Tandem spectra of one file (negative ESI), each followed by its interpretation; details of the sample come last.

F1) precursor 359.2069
57.604/15.39%,
59.014/100.00% "C2H3O2-",
68.346/14.36%,
83.293/15.32%,
281.447/15.69%
Interpretation: Ion formula C18H31O7-; adduct and structure open. This scan alone may not settle the call. Estimated probability 0.96. The spectrum may be mixed. Observed at 254 s. Collision energy 30.

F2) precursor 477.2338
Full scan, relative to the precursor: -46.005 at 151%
57.035/25.30% "C3H5O-",
59.014/100.00% "C2H3O2-",
196.039/60.03%
Interpretation: Tentative composition C22H37O11-. This scan alone may not settle the call. Estimated probability 0.83. Observed at 254 s. Collision energy 30.

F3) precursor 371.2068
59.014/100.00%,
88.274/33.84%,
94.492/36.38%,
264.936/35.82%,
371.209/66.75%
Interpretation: Ion formula C19H31O7-; adduct and structure open. This scan alone may not settle the call. The spectrum may be mixed. Observed at 254 s. Collision energy 30.

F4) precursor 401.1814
58.780/22.18%,
59.014/100.00% "C2H3O2-",
95.928/23.18%,
119.637/22.19%,
139.076/25.24% "C8H11O2-"
Interpretation: Tentative composition C19H29O9-. Estimated probability 0.72. The spectrum may be mixed. Observed at 254 s. Collision energy 30.

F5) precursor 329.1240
59.014/100.00% "C2H3O2-",
87.009/40.86% "C3H3O3-",
143.072/39.96% "C7H11O3-",
285.259/31.30%
Interpretation: Tentative composition C15H21O8-. This scan alone may not settle the call. Estimated probability 0.88. The spectrum may be mixed. Observed at 254 s. Collision energy 30.

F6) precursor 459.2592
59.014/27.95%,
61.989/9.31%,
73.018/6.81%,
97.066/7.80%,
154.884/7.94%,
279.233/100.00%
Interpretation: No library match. No formula scored well. The spectrum may be mixed. Observed at 254 s. Collision energy 30.

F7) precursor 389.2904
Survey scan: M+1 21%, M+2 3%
59.014/100.00% "C2H3O2-"
Interpretation: Ion formula C21H41O6-; adduct and structure open. This scan alone may not settle the call. Estimated probability 0.97. Observed at 254 s. Collision energy 30.

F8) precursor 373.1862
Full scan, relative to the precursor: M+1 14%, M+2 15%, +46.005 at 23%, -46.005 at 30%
59.014/100.00% "C2H3O2-",
87.009/12.56% "C3H3O3-",
149.020/11.55%,
179.920/10.47%,
206.150/10.68%,
223.789/9.42%,
263.129/8.87% "C15H19O4-",
275.785/9.73%,
345.791/11.50%
Interpretation: Tentative composition C18H29O8-. Estimated probability 0.76. Observed at 255 s. Collision energy 30.

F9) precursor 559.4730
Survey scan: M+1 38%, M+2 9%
61.988/3.23%,
94.703/3.11%,
101.552/3.62%,
113.062/4.30% "C6H9O2-",
279.233/100.00% "C18H31O2-"
Interpretation: Ion formula C36H63O4-; adduct and structure open. Estimated probability 0.93. Observed at 255 s. Collision energy 30.

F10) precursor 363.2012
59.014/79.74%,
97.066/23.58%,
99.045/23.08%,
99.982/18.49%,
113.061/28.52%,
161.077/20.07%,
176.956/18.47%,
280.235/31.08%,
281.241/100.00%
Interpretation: Tentative composition C17H31O8-. This scan alone may not settle the call. Some main peaks are unassigned, so the spectrum may be mixed. The spectrum may be mixed. Observed at 255 s. Collision energy 30.

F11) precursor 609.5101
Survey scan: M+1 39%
100.933/4.90%,
158.978/3.89%,
279.233/100.00% "C18H31O2-",
320.858/4.00%
Interpretation: Tentative composition C37H69O6-. This scan alone may not settle the call. Estimated probability 0.75. Observed at 256 s. Collision energy 30.

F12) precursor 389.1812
59.014/100.00% "C2H3O2-"
Interpretation: Tentative composition C18H29O9-. Estimated probability 0.67. The spectrum may be mixed. Observed at 256 s. Collision energy 30.

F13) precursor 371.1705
59.014/100.00% "C2H3O2-",
74.672/31.76%,
87.009/54.15% "C3H3O3-",
113.943/32.40%,
125.530/34.03%
Interpretation: Ion formula C18H27O8-; adduct and structure open. Estimated probability 0.91. The spectrum may be mixed. Observed at 256 s. Collision energy 30.

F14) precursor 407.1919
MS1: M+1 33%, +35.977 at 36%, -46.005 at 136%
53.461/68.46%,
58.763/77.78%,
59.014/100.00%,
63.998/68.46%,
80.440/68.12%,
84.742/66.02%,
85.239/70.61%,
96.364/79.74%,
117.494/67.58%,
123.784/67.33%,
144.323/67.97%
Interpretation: Tentative composition C18H31O10-. This scan alone may not settle the call. Some main peaks are unassigned, so the spectrum may be mixed. Observed at 257 s. Collision energy 30.

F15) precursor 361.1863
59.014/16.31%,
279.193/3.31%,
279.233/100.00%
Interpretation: Ion formula C17H29O8-; adduct and structure open. This scan alone may not settle the call. Some main peaks are unassigned, so the spectrum may be mixed. The spectrum may be mixed. Observed at 257 s. Collision energy 30.

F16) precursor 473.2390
53.052/17.46%,
59.014/100.00% "C2H3O2-",
87.009/22.63% "C3H3O3-",
173.833/16.82%,
192.783/18.93%,
257.171/17.94%,
372.231/16.60%
Interpretation: Tentative composition C23H37O10-. This ion alone may not settle the call. Estimated probability 0.54. The spectrum may be mixed. Observed at 257 s. Collision energy 30.

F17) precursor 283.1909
57.035/91.45% "C3H5O-",
59.013/44.66% "C2H3O2-",
83.050/50.94% "C5H7O-",
201.026/46.62%,
283.191/100.00% "C16H27O4- (precursor)"
Interpretation: Tentative composition C16H27O4-. Estimated probability 0.73. The spectrum may be mixed. Observed at 258 s. Collision energy 30.

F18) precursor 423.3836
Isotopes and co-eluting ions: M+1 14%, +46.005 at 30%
59.014/53.22% "C2H3O2-",
61.989/5.64%,
311.063/5.21%,
423.385/100.00% "C27H51O3- (precursor)"
Interpretation: Tentative composition C27H51O3-. Estimated probability 0.65. Observed at 258 s. Collision energy 30.

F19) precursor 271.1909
87.009/60.31% "C3H3O3-",
183.103/38.98% "C10H15O3- (C5H12O lost)",
183.810/33.30%,
211.918/35.35%,
213.150/52.63% "C12H21O3- (C3H6O lost)",
269.281/32.78%,
271.192/100.00% "C15H27O4- (precursor)"
Interpretation: Tentative composition C15H27O4-. Estimated probability 0.72. The spectrum may be mixed. Observed at 258 s. Collision energy 30.

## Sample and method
Sample origin: Caenorhabditis elegans
Instrument: Thermo Orbitrap ID-X Tribrid
Time: day 1 adult
Material: whole worms (day 1 adults)
Genotype: wild type
Method: negative mode lipidomics, C18
Medium: NGM plates with OP50, 51 mM NaCl
Sample: sample source: C.Elegans tissue
Project: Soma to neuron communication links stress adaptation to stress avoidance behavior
